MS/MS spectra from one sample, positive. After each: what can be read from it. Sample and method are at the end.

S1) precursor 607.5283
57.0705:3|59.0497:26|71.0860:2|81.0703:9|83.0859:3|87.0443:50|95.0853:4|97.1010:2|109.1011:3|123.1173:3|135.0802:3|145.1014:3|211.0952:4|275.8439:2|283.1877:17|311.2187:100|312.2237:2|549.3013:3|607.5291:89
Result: Fragments with one fitting formula: 87.0443 C4H7O2+, 81.0703 C6H9+, 59.0497 C3H7O+. Ranked ion formulas (unconfirmed): C36H72NaO5+, score 0.10. tR 7.1 min.

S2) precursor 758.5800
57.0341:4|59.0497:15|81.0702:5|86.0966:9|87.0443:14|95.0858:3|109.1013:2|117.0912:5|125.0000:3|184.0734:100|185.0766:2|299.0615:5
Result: Fragments with one fitting formula: 87.0443 C4H7O2+, 86.0966 C5H12N+, 59.0497 C3H7O+. tR 7.2 min.

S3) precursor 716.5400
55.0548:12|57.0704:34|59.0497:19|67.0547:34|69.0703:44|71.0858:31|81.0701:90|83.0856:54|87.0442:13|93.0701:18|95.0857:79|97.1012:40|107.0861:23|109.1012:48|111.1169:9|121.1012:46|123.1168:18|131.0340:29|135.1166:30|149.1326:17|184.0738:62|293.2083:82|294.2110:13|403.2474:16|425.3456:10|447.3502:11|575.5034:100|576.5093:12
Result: Fragments with one fitting formula: 149.1326 C11H17+, 135.1166 C10H15+, 123.1168 C9H15+, 111.1169 C8H15+, 109.1012 C8H13+, 107.0861 C8H11+, 97.1012 C7H13+, 95.0857 C7H11+, 93.0701 C7H9+, 87.0442 C4H7O2+, 83.0856 C6H11+, 81.0701 C6H9+, 71.0858 C5H11+, 69.0703 C5H9+, 67.0547 C5H7+, 59.0497 C3H7O+, 57.0704 C4H9+, 55.0548 C4H7+. tR 7.4 min.

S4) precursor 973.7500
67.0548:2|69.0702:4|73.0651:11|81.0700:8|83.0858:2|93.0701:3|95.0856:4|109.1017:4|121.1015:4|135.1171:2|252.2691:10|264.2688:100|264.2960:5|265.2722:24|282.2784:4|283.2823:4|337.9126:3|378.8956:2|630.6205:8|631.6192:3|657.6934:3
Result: Fragments with one fitting formula: 81.0700 C6H9+, 73.0651 C4H9O+. tR 7.5 min.

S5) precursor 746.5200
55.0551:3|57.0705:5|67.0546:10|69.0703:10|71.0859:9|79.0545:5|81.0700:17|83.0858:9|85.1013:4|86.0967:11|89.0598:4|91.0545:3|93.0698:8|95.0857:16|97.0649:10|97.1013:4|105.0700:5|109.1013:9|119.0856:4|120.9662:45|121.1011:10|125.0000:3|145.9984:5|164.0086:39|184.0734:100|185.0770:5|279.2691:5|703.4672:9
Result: Fragments with one fitting formula: 109.1013 C8H13+, 97.0649 C6H9O+, 95.0857 C7H11+, 93.0698 C7H9+, 86.0967 C5H12N+, 83.0858 C6H11+, 81.0700 C6H9+, 79.0545 C6H7+, 71.0859 C5H11+, 69.0703 C5H9+, 67.0546 C5H7+. tR 7.5 min.

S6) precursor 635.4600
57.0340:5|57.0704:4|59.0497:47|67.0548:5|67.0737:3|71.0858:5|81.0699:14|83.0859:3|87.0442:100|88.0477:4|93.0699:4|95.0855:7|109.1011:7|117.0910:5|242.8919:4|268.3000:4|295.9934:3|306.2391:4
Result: Fragments with one fitting formula: 109.1011 C8H13+, 95.0855 C7H11+, 87.0442 C4H7O2+, 81.0699 C6H9+, 71.0858 C5H11+, 59.0497 C3H7O+, 57.0340 C3H5O+. tR 7.6 min.

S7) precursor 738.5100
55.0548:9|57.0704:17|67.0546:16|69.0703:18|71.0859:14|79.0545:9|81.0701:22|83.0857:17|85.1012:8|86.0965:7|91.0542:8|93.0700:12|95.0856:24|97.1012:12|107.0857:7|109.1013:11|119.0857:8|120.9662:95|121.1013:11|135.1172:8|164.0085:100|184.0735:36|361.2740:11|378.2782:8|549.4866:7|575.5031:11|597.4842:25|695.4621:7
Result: Fragments with one fitting formula: 135.1172 C10H15+, 119.0857 C9H11+, 109.1013 C8H13+, 107.0857 C8H11+, 97.1012 C7H13+, 95.0856 C7H11+, 93.0700 C7H9+, 91.0542 C7H7+, 86.0965 C5H12N+, 85.1012 C6H13+, 83.0857 C6H11+, 81.0701 C6H9+, 79.0545 C6H7+, 71.0859 C5H11+, 69.0703 C5H9+, 67.0546 C5H7+, 57.0704 C4H9+, 55.0548 C4H7+. tR 7.7 min.

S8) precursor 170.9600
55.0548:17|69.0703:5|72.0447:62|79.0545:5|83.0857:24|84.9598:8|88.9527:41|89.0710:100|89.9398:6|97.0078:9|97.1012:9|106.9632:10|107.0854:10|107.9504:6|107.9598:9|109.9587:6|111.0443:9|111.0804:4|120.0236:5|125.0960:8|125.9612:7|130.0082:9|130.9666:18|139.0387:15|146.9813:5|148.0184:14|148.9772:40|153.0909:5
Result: No confident match or formula. tR 8.4 min.

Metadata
Organism: Homo sapiens
Acquired on: Q Exactive
Material: arm skin
Extract: ethanol-water (9:1)
Clinical group: healthy
Method: C18 positive ESI, Q Exactive
Study: Amerindians UrbanizationGradient
